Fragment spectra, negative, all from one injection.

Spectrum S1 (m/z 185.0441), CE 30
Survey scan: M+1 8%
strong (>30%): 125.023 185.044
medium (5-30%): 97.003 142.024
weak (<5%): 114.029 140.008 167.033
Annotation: Neutral losses: C2H4O2 to 125.023. Formula candidates: C8H9O5-, score 0.94. The first would be C8H10O5 as [M-H]-. Eluted at 6.4 min.

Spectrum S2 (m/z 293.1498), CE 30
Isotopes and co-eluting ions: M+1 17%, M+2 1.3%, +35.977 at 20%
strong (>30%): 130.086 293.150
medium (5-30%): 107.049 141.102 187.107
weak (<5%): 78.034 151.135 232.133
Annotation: [M-H]- of C15H22N2O4; a weak lead is H-Tyr-Leu-OH, CC(C)CC(NC(=O)C(N)Cc1ccc(O)cc1)C(=O)O or something close to it. Likely class: Carboxylic acids and derivatives. Eluted at 6.9 min.
Peak assignments: 107.049: C7H7O-; 130.086: C6H12NO2-; 141.102: C7H13N2O-; 187.107: C8H15N2O3-; 232.133: C14H18NO2- (loss of CH3NO2); 293.150: C15H21N2O4- (precursor)
Chance of each structure for C15H22N2O4 [M-H]-: H-Tyr-Leu-OH, CC(C)CC(NC(=O)C(N)Cc1ccc(O)cc1)C(=O)O, p=0.54; H-Tyr-Ile-OH, CCC(C)C(NC(=O)C(N)Cc1ccc(O)cc1)C(=O)O, p=0.34; none of these, p=0.12

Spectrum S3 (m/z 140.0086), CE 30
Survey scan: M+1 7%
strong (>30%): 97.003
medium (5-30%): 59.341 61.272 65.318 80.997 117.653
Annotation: Best ion formula, uncertain: C4H2N3O3-. Eluted at 6.7 min.

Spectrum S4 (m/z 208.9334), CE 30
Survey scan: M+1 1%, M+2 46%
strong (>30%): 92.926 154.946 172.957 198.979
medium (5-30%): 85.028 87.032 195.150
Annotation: Reads as inorganic or metal-containing ion. Eluted at 6.8 min.

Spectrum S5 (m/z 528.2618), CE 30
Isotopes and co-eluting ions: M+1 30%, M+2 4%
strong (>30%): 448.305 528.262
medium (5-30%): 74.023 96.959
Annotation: [M-H]- of C26H43NO8S; a weak lead is CC(CCC(=O)NCC(=O)O)C1CCC2C3C(O)CC4CC(OS(=O)(=O)O)CCC4(C)C3CCC12C or something close to it. Likely class: Steroids and steroid derivatives. Eluted at 6.4 min.
Peak assignments: 74.023: C2H4NO2-; 96.959: HO4S-; 448.305: C26H42NO5- (loss of SO3); 528.262: C26H42NO8S- (precursor)
Chance of each structure for C26H43NO8S [M-H]-: CC(CCC(=O)NCC(=O)O)C1CCC2C3C(O)CC4CC(OS(=O)(=O)O)CCC4(C)C3CCC12C, p=0.28; glycochenodeoxycholic acid 7-sulfate, CC(CCC(=O)NCC(=O)O)C1CCC2C3C(OS(=O)(=O)O)CC4CC(O)CCC4(C)C3CCC12C, p=0.12; glycodeoxycholic acid 3-sulfate, CC(CCC(=O)NCC(=O)O)C1CCC2C3CCC4CC(OS(=O)(=O)O)CCC4(C)C3CC(O)C12C, p=0.05; none of these, p=0.55

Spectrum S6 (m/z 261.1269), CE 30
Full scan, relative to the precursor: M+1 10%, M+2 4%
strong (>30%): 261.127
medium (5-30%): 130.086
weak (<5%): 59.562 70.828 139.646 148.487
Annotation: Likely formula C11H22N2O3S ([M-H]-, ion C11H21N2O3S-). A better scan would help confirm this. Eluted at 6.5 min.
Peak assignments: 130.086: C6H12NO2-; 261.127: C11H21N2O3S- (precursor)
Chance of each structure for C11H22N2O3S [M-H]-: methionylisoleucine, CCC(C)C(NC(=O)C(N)CCSC)C(=O)O, p=0.20; Met-Leu, CSCCC(N)C(=O)NC(CC(C)C)C(=O)O, p=0.04; none of these, p=0.76

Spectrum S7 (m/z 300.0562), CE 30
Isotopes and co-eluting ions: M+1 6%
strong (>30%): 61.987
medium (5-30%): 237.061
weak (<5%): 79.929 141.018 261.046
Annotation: Reads as inorganic or metal-containing ion. Eluted at 6.7 min.

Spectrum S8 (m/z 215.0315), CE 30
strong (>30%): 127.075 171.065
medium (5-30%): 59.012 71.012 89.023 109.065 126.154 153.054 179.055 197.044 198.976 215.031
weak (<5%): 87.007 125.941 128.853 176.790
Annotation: Low-mass fragments fit 89.023 C3H5O3-, 71.012 C3H3O2-, 59.012 C2H3O2-. The spectrum may be mixed. Eluted at 6.4 min.

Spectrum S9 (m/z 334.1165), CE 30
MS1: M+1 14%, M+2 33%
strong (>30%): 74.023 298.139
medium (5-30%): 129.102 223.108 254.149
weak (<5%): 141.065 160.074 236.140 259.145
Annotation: Likely formula C13H21N3O5 ([M+Cl]-, ion C13H21ClN3O5-). Eluted at 6.9 min.
Peak assignments: 74.023: C2H4NO2-; 129.102: C6H13N2O-; 236.140: C12H18N3O2- (loss of CH3ClO3); 254.149: C12H20N3O3- (loss of CHClO2); 298.139: C13H20N3O5- (loss of HCl)
Chance of each structure for C13H21N3O5 [M+Cl]-: CC(C)CC(NC(=O)C1CCC(=O)N1)C(=O)NCC(=O)O (in silico), p=0.14; CCC(C)C(NC(=O)C1CCC(=O)N1)C(=O)NCC(=O)O (in silico), p=0.05; none of these, p=0.81

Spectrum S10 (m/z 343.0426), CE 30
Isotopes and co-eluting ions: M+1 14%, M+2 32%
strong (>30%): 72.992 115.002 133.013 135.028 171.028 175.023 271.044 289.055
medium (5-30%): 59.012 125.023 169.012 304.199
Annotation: Low-mass fragments fit 115.002 C4H3O4-, 72.992 C2HO3-, 59.012 C2H3O2-. Formula candidates: C11H16ClO10-, score 0.23. Eluted at 6.8 min.

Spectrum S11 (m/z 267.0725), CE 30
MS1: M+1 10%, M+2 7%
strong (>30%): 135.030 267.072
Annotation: [M-H]- of C10H12N4O5; a weak lead is Inosine, O=c1nc[nH]c2c1ncn2C1OC(CO)C(O)C1O or something close to it. Eluted at 6.4 min.
Peak assignments: 135.030: C5H3N4O-; 267.072: C10H11N4O5- (precursor)
Chance of each structure for C10H12N4O5 [M-H]-: Inosine, O=c1nc[nH]c2c1ncn2C1OC(CO)C(O)C1O, p=0.34; Allopurinol riboside, OCC1OC(n2ncc3c(O)ncnc32)C(O)C1O, p=0.10; none of these, p=0.56

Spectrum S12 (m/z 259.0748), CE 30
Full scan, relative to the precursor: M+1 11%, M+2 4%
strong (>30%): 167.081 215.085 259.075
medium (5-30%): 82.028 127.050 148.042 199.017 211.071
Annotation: [M-H]- of C10H16N2O4S; probably PyroGlu-Met, CSCCC(NC(=O)C1CCC(=O)N1)C(=O)O or a near isomer. Likely class: Carboxylic acids and derivatives. Eluted at 6.6 min.
Peak assignments: 82.028: C4H4NO-; 127.050: C5H7N2O2-; 148.042: C5H10NO2S-; 167.081: C8H11N2O2- (loss of C2H4O2S); 199.017: C7H7N2O3S- (loss of C3H8O); 211.071: C9H11N2O4- (loss of CH4S); 215.085: C9H15N2O2S- (loss of CO2); 259.075: C10H15N2O4S- (precursor)
Chance of each structure for C10H16N2O4S [M-H]-: PyroGlu-Met, CSCCC(NC(=O)C1CCC(=O)N1)C(=O)O, p=0.71; none of these, p=0.29

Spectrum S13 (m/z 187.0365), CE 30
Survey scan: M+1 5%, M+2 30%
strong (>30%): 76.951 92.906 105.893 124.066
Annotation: Reads as inorganic or metal-containing ion. Eluted at 6.8 min.

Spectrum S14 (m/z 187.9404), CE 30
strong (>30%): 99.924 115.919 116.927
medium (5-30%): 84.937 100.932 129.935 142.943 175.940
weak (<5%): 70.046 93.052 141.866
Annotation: Reads as inorganic or metal-containing ion. Eluted at 6.6 min.

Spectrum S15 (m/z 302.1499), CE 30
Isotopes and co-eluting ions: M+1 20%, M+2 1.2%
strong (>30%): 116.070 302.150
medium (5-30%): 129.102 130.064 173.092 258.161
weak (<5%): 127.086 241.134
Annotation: [M-H]- of C16H21N3O3; probably tryptophylvaline, CC(C)C(NC(=O)C(N)Cc1c[nH]c2ccccc12)C(=O)O or a near isomer. Eluted at 6.6 min.
Peak assignments: 116.070: C5H10NO2-; 127.086: C6H11N2O-; 129.102: C6H13N2O-; 130.064: C9H8N-; 173.092: C7H13N2O3-; 241.134: C15H17N2O- (loss of CH3NO2); 258.161: C15H20N3O- (loss of CO2); 302.150: C16H20N3O3- (precursor)
Chance of each structure for C16H21N3O3 [M-H]-: tryptophylvaline, CC(C)C(NC(=O)C(N)Cc1c[nH]c2ccccc12)C(=O)O, p=0.72; none of these, p=0.28

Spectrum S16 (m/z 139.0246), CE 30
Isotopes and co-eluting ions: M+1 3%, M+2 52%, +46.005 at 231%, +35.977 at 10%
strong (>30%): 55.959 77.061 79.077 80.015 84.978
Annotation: Best ion formula, uncertain: C4H3N4O2-. Another ion of the same compound would help confirm this. Much of the strong signal is not assigned to this ion. Eluted at 6.7 min.

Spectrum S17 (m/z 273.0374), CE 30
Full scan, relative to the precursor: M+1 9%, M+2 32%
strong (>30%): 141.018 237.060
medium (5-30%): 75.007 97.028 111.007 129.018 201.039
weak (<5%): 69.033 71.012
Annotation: Likely formula C8H14O8 ([M+Cl]-, ion C8H14ClO8-). Eluted at 6.8 min.
Peak assignments: 69.033: C4H5O-; 75.007: C2H3O3-; 97.028: C5H5O2-; 111.007: C5H3O3-; 129.018: C5H5O4-; 141.018: C6H5O4-; 201.039: C8H9O6- (loss of H5ClO2); 237.060: C8H13O8- (loss of HCl)
Chance of each structure for C8H14O8 [M+Cl]-: 3,4,5-trihydroxy-6-(1,2,3-trihydroxypropyl)oxan-2-one, O=C1OC(C(O)C(O)CO)C(O)C(O)C1O, p=0.09; O=C1OC(C(O)C(O)C(O)CO)C(O)C1O, p=0.09; O=C(O)C(=O)CC(O)C(O)C(O)C(O)CO, p=0.05; 1,2,3,6,7,8-hexahydroxyoctane-4,5-dione, O=C(C(=O)C(O)C(O)CO)C(O)C(O)CO, p=0.05; 3-Deoxy-manno-oct-2-ulosonic acid, O=C(O)C1(O)CC(O)C(O)C(C(O)CO)O1, p=0.05; none of these, p=0.67

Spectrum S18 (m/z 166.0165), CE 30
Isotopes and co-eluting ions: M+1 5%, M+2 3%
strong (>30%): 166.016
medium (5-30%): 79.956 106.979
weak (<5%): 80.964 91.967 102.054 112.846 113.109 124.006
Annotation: Likely N-Acetyltaurine, CC(=O)NCCS(=O)(=O)O (C4H9NO4S, [M-H]-). Likely class: Organic sulfonic acids and derivatives. Eluted at 6.7 min.
Peak assignments: 80.964: HO3S- (loss of C4H7NO); 102.054: C4H8NO2- (loss of O2S); 106.979: C2H3O3S- (loss of C2H5NO); 124.006: C2H6NO3S- taurine; 166.016: C4H8NO4S- (precursor)
Chance of each structure for C4H9NO4S [M-H]-: N-Acetyltaurine, CC(=O)NCCS(=O)(=O)O, p=0.75; none of these, p=0.25

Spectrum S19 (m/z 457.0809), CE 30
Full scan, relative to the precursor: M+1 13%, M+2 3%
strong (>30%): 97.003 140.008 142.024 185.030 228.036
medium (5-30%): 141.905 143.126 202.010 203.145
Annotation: Best ion formula, uncertain: C12H13N10O10-. Eluted at 6.6 min.
Peak assignments: 97.003: C3HN2O2-; 140.008: C4H2N3O3-; 142.024: C4H4N3O3-

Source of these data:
Organism: Homo sapiens
MS platform: Thermo Q Exactive Plus Orbitrap
Material: jejunum lumen supernatant
Method: HILIC, negative mode
Time: time point 8
Sample metadata: factor: Time point 8
Dataset: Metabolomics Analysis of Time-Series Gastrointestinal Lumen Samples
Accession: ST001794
